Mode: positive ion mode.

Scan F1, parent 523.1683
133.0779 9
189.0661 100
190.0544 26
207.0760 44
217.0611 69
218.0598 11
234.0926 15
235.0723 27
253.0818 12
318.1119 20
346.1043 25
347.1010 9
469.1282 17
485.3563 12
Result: Formula candidates: C25H28N2NaO9+ (score 0.13, explains 89%). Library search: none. tR 2.4 min.

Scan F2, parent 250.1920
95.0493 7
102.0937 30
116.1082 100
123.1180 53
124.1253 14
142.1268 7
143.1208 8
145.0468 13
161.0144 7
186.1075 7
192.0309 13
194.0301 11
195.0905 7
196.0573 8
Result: Small ions: 123.1180 C9H15+, 116.1082 C6H14NO+. Formula: undetermined. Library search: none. tR 2.5 min.

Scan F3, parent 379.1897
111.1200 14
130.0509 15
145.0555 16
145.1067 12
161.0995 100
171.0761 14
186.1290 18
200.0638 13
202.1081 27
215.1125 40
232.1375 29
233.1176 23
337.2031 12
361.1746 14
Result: Small ions: 130.0509 C5H8NO3+. Formula: undetermined. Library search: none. tR 3.4 min.

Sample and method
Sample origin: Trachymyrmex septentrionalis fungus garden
Acquired on: maXis
Method: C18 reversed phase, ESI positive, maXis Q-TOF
Material: fungus garden
Extract: dichloromethane:methanol 2:1
Data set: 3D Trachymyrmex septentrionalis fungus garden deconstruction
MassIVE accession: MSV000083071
